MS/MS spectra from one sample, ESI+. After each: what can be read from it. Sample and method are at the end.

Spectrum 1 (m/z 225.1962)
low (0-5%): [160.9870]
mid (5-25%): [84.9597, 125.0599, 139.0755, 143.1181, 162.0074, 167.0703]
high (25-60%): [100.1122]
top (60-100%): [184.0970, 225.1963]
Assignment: Best ion formula, uncertain: C13H25N2O+. Retention 5.0 min.

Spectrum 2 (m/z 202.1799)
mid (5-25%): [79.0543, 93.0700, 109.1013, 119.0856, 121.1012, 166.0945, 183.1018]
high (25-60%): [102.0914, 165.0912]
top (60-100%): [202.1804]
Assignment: Best ion formula, uncertain: C11H24NO2+. Retention 5.0 min.

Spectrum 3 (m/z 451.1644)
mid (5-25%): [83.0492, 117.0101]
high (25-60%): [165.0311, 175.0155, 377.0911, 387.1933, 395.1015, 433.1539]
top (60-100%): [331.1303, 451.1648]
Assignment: Losses from the precursor: H2O to 433.1539, C4H8 to 395.1015. Candidate ion formulas, none certain: C19H33O8P2+ (score 0.84, explains 93%); C24H29NaO5P+ (score 0.11, explains 93%). Top candidate: [M+H]+ of C19H32O8P2. If C19H33O8P2+: fragment formulas: 433.1539 C19H31O7P2+, 395.1015 C15H25O8P2+, 377.0911 C15H23O7P2+, 175.0155 C6H8O4P+, 165.0311 C5H10O4P+, 83.0492 C5H7O+. Retention 5.0 min.

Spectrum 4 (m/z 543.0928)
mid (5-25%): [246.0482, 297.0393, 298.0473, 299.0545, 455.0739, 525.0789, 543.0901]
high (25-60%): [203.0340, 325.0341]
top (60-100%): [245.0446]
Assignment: C29H19O11+; most likely C29H18O11 as [M+H]+. No structure assigned. Estimated probability 0.89. Retention 5.1 min.
Peaks: 543.0901: C29H19O11+ precursor; 325.0341: C17H9O7+; 299.0545: C16H11O6+; 298.0473: C16H10O6+•; 297.0393: C16H9O6+; 245.0446: C13H9O5+; 203.0340: C11H7O4+

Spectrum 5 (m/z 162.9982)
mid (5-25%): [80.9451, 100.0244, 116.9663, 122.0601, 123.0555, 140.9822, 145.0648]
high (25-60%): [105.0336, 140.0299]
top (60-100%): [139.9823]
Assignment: Unknown. Retention 5.1 min.

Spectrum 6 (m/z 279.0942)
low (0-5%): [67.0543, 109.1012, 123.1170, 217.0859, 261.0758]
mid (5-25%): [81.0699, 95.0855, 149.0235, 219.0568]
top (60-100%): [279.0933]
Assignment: Best ion formula, uncertain: C18H16OP+. Retention 5.1 min.

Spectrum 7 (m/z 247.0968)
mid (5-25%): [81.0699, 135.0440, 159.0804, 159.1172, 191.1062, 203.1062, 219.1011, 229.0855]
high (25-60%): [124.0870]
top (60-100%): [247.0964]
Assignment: Best ion formula, uncertain: C14H15O4+. Estimated probability 0.89. Retention 5.2 min.
Possible structures for C14H14O4 [M+H]+ (probability): 0.14 Fraxinellonone, CC1=C2C(=O)OC(c3ccoc3)C2(C)CCC1=O; 0.04 CC1=C(C)C2(C)c3c(coc3C1=O)C(=O)OC2C; 0.82 none of these
Peaks: 247.0964: C14H15O4+ precursor; 229.0855: C14H13O3+ loss of H2O; 219.1011: C13H15O3+ loss of CO; 203.1062: C13H15O2+ loss of CO2; 191.1062: C12H15O2+ loss of C2O2; 159.1172: C12H15+ loss of C2O4; 159.0804: C11H11O+ loss of C3H4O3; 135.0440: C8H7O2+; 81.0699: C6H9+

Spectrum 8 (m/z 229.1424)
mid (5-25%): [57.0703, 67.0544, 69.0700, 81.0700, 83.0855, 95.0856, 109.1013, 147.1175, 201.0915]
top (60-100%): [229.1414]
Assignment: Losses from the precursor: C6H10O4 to 83.0855. Low-mass fragments fit 109.1013 C8H13+, 95.0856 C7H11+, 83.0855 C6H11+, 81.0700 C6H9+, 69.0700 C5H9+, 67.0544 C5H7+, 57.0703 C4H9+. Retention 5.2 min.

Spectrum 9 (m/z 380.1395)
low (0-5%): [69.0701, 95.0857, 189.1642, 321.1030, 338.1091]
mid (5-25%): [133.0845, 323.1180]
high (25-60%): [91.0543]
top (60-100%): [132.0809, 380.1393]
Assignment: [M+H]+ of C24H17N3O2, probably Benzomalvin B, CN1C(=O)c2ccccc2-n2c(nc3ccccc3c2=O)C1=Cc1ccccc1. Estimated probability 0.73. Retention 5.2 min.
Possible structures for C24H17N3O2 [M+H]+ (probability): 0.73 Benzomalvin B, CN1C(=O)c2ccccc2-n2c(nc3ccccc3c2=O)C1=Cc1ccccc1; 0.27 none of these
Peaks: 380.1393: C24H18N3O2+ precursor; 323.1180: C22H15N2O+ loss of C2H3NO; 132.0809: C9H10N+; 91.0543: C7H7+ benzyl/tropylium

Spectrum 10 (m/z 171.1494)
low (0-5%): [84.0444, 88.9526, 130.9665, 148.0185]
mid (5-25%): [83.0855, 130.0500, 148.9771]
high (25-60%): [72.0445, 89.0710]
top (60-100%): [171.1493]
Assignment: Tentatively 3-Cyclohexyl-1,1-dimethylurea, CN(C)C(=O)NC1CCCCC1 (C9H18N2O, [M+H]+). Estimated probability 0.59. Retention 5.2 min.
Possible structures for C9H18N2O [M+H]+ (probability): 0.59 3-Cyclohexyl-1,1-dimethylurea, CN(C)C(=O)NC1CCCCC1; 0.41 none of these
Peaks: 171.1493: C9H19N2O+ precursor; 89.0710: C3H9N2O+ loss of C6H10; 84.0444: C4H6NO+ loss of C5H13N; 83.0855: C6H11+ loss of C3H8N2O; 72.0445: C3H6NO+ loss of C6H13N

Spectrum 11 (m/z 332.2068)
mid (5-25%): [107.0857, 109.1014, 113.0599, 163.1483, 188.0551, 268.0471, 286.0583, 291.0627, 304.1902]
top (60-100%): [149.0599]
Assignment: C16H30NO6+; most likely C16H26O6 as [M+NH4]+. No structure assigned. A better scan would help confirm this. Estimated probability 0.76. Retention 5.2 min.
Peaks: 188.0551: C7H10NO5+; 163.1483: C12H19+; 149.0599: C9H9O2+; 113.0599: C6H9O2+; 109.1014: C8H13+; 107.0857: C8H11+

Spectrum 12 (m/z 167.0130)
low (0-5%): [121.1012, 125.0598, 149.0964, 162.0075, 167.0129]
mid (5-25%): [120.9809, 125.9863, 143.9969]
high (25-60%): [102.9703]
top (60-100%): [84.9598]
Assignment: Reads as inorganic or metal-containing ion. Estimated probability 0.80. Retention 5.2 min.

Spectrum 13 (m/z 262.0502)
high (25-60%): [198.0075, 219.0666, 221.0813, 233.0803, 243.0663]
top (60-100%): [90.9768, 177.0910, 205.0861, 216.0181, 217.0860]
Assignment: Likely calcium adduct ion: CaC7H15N4O2Cl+. Estimated probability 0.64. Retention 5.2 min.

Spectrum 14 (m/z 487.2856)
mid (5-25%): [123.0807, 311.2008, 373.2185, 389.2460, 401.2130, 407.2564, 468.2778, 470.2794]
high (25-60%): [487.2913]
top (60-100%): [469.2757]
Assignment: Losses from the precursor: H2O to 469.2757. Low-mass fragments fit 123.0807 C8H11O+. Candidate ion formulas, none certain: C27H44NaO4S+ (score 0.19, explains 69%). Retention 5.3 min.

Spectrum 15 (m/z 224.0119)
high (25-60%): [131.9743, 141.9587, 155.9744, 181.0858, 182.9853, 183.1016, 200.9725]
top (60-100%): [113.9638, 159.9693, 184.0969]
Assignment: Likely iron adduct ion: FeC7H10N3O2+. Estimated probability 0.90. Retention 5.3 min.

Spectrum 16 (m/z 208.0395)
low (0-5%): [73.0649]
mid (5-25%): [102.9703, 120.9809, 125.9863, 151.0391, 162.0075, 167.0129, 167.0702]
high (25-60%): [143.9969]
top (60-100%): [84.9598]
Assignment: Likely calcium adduct ion: CaC7H10N3O2+. A better scan would help confirm this. Estimated probability 0.79. Retention 5.3 min.

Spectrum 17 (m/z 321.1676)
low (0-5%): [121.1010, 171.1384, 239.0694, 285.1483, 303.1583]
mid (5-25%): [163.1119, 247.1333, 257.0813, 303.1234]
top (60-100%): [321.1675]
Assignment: Best ion formula, uncertain: C16H26NaO5+. Another ion of the same compound would help confirm this. Retention 5.3 min.

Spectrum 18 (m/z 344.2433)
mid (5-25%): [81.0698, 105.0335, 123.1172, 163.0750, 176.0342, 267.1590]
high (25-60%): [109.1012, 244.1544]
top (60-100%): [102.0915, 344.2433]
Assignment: Best ion formula, uncertain: C18H34NO5+. Estimated probability 0.61. Retention 5.3 min.
Peaks: 344.2433: C18H34NO5+ precursor; 267.1590: C15H23O4+ loss of C3H11NO; 244.1544: C12H22NO4+; 163.0750: C10H11O2+; 123.1172: C9H15+; 109.1012: C8H13+; 105.0335: C7H5O+; 102.0915: C5H12NO+; 81.0698: C6H9+

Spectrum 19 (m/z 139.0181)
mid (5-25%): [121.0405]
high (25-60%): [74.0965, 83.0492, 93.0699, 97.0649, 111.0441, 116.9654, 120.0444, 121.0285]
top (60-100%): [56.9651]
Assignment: Likely calcium adduct ion: CaC4H7N2O+. A better scan would help confirm this. Estimated probability 0.77. Retention 5.3 min.

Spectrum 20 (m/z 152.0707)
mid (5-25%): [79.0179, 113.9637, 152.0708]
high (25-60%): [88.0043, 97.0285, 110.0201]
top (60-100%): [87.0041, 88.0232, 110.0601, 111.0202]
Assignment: C8H10NO2+; most likely C8H9NO2 as [M+H]+. No structure assigned. Some main peaks are unassigned, so the spectrum may be mixed. Retention 5.3 min.

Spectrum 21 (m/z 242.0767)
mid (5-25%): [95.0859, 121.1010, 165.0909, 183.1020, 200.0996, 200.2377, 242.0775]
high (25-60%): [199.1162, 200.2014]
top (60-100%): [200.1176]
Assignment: No annotation. Retention 5.4 min.

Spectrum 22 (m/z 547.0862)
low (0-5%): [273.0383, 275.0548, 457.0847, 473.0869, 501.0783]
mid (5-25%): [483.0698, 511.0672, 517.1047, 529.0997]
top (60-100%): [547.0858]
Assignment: Best ion formula, uncertain: C28H19O12+. A better scan would help confirm this. Retention 5.5 min.

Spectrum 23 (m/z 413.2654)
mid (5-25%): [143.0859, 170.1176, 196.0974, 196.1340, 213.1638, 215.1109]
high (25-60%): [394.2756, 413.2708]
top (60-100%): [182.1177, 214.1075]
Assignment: Low-mass fragments fit 170.1176 C9H16NO2+, 143.0859 C11H11+. Candidate ion formulas, none certain: C21H37N2O6+ (score 0.13, explains 68%). Retention 5.5 min.

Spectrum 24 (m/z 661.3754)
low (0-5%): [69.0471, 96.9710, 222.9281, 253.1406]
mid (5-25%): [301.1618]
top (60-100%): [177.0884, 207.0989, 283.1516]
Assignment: Not annotated. Retention 5.5 min.

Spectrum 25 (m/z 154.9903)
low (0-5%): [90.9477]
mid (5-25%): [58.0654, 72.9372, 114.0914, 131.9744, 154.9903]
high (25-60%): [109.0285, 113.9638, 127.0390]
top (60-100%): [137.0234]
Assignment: Likely iron adduct ion: FeC4H7N2O+. A better scan would help confirm this. Estimated probability 0.91. Retention 5.6 min.

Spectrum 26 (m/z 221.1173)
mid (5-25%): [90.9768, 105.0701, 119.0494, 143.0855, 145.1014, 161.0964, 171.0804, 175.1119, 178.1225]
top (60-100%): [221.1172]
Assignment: C13H17O3+; most likely C13H16O3 as [M+H]+. No structure assigned. Estimated probability 0.73. Retention 5.6 min.
Peaks: 221.1172: C13H17O3+ precursor; 175.1119: C12H15O+ loss of CH2O2; 171.0804: C12H11O+ loss of CH6O2; 161.0964: C11H13O+ loss of C2H4O2; 145.1014: C11H13+ loss of C2H4O3; 143.0855: C11H11+ loss of C2H6O3; 119.0494: C8H7O+; 105.0701: C8H9+

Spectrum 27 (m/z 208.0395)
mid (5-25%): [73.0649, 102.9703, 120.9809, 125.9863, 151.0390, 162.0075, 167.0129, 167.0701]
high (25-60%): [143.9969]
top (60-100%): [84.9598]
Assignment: Likely calcium adduct ion: CaC7H10N3O2+. A better scan would help confirm this. Estimated probability 0.79. Retention 5.6 min.

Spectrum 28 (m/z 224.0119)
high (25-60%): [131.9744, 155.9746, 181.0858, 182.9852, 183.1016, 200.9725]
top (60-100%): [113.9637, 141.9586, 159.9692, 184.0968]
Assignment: Likely iron adduct ion: FeC7H10N3O2+. Estimated probability 0.90. Retention 5.6 min.

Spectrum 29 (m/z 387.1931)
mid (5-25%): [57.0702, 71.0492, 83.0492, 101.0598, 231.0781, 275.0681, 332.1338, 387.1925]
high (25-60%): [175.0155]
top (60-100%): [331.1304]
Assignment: Best ion formula, uncertain: C21H27N2O5+. Retention 5.6 min.

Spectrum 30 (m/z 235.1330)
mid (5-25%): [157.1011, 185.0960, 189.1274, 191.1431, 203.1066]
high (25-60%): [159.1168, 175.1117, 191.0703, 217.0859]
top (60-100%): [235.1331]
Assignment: C14H19O3+; most likely C14H18O3 as [M+H]+. No structure assigned. Estimated probability 0.90. Retention 5.7 min.
Possible structures for C14H18O3 [M+H]+ (probability): 0.28 Phomenin B, CC=C(C)C=C(C)c1cc(OC)c(C)c(=O)o1; 0.14 CC=C(C)C=C(C)c1oc(=O)cc(OC)c1C; 0.04 CCC=C(C)C=Cc1cc(OC)c(C)c(=O)o1; 0.54 none of these
Peaks: 235.1331: C14H19O3+ precursor; 203.1066: C13H15O2+ loss of CH4O; 191.1431: C13H19O+ loss of CO2; 191.0703: C11H11O3+ loss of C3H8; 189.1274: C13H17O+ loss of CH2O2; 185.0960: C13H13O+ loss of CH6O2; 175.1117: C12H15O+ loss of C2H4O2; 159.1168: C12H15+ loss of C2H4O3; 157.1011: C12H13+ loss of C2H6O3

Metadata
Organism or sample type: Alternaria
Mass spectrometer: Q Exactive
Run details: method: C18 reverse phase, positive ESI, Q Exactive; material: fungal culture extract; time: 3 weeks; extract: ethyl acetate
Study: Chemical and Genetic Fungal Diversity
